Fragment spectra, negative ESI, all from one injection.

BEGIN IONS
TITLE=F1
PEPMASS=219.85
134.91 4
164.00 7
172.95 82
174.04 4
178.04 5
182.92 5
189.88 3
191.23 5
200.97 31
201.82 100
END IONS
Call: Likely inorganic or metal-containing ion. tR 65.3 min. CE 35.

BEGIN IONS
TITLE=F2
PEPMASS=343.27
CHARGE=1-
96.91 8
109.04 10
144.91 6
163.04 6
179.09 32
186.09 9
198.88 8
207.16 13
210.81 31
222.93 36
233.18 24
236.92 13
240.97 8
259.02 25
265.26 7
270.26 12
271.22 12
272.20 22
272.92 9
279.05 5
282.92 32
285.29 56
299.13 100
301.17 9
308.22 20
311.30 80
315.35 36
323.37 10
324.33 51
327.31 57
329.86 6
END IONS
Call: Tentative composition C19H36NO4-. The selected precursor is its M+1 isotope peak. tR 92.0 min. CE 35.

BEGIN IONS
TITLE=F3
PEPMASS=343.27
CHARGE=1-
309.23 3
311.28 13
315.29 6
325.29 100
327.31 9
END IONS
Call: Tentative composition C19H36NO4-. The selected precursor is its M+1 isotope peak. tR 92.2 min. CE 35.

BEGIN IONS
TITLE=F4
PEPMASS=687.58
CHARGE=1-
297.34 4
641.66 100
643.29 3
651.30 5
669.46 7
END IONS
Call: Likely inorganic or metal-containing ion. A better scan would help confirm this. tR 102.2 min. CE 35.

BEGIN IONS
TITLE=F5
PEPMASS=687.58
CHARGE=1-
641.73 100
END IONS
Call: Likely inorganic or metal-containing ion. tR 102.6 min. CE 35.

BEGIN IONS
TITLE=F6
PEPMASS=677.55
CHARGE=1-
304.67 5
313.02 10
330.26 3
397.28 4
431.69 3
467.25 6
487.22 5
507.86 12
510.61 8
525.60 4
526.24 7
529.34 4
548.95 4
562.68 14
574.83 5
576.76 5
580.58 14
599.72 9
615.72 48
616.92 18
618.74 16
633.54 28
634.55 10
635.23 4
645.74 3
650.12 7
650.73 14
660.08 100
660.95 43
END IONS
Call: Likely inorganic or metal-containing ion. tR 102.9 min. CE 35.

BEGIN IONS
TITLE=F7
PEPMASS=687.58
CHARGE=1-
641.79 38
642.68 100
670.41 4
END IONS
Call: Likely inorganic or metal-containing ion. tR 102.9 min. CE 35.

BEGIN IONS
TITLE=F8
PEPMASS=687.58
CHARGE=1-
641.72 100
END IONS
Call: Likely inorganic or metal-containing ion. tR 103.0 min. CE 35.

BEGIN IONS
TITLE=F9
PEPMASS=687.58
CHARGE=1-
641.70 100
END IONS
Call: Likely inorganic or metal-containing ion. tR 103.0 min. CE 35.

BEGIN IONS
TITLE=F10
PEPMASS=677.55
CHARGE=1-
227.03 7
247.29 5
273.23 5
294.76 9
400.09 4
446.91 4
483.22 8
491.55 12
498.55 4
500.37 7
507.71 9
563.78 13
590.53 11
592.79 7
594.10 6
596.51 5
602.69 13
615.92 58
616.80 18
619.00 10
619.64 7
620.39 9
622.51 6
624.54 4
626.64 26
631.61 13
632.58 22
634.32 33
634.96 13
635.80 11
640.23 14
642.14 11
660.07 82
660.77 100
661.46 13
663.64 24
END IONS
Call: Likely inorganic or metal-containing ion. tR 103.3 min. CE 35.

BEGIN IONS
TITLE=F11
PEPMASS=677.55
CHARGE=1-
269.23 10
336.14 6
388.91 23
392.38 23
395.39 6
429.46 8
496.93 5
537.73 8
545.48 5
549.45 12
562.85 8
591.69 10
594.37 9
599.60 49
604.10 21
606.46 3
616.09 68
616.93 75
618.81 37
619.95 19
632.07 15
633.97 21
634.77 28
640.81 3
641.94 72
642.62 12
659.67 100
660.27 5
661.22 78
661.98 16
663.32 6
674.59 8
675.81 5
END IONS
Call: Likely inorganic or metal-containing ion. tR 103.3 min. CE 35.

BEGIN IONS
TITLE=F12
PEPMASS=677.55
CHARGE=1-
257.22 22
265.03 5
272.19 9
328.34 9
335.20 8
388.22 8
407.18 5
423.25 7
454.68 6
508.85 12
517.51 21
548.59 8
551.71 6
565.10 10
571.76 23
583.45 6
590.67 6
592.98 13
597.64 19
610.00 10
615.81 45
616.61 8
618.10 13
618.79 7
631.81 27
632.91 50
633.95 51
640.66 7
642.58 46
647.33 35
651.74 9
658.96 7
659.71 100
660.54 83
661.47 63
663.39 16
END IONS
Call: Likely inorganic or metal-containing ion. tR 103.4 min. CE 35.

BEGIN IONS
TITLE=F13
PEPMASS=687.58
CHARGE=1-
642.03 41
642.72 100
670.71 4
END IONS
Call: Likely inorganic or metal-containing ion. tR 103.4 min. CE 35.

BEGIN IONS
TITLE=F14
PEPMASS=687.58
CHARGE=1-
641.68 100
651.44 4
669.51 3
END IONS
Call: Likely inorganic or metal-containing ion. tR 103.5 min. CE 35.

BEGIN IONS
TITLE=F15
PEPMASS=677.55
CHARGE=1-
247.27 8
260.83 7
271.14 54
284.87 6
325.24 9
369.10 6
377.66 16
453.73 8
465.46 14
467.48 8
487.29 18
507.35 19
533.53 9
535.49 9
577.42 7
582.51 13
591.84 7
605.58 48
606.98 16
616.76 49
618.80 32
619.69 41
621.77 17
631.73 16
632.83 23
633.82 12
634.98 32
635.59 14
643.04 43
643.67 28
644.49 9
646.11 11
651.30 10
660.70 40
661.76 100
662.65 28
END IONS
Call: Likely inorganic or metal-containing ion. tR 103.5 min. CE 35.

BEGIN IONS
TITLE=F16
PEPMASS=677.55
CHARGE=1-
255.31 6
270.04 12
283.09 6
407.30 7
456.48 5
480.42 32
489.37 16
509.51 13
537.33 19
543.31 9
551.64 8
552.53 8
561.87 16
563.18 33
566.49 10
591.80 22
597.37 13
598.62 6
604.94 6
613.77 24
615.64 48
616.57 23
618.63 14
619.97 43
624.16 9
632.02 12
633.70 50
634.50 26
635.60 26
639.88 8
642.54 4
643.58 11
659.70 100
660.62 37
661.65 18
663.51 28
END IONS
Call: Likely inorganic or metal-containing ion. tR 103.7 min. CE 35.

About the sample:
Listed for the study as a whole: food metagenome, blank sample
MS platform: LTQ-FT (Thermo Fisher Scientific)
Sample: organism: food metagenome; food: Yogurt
Dataset: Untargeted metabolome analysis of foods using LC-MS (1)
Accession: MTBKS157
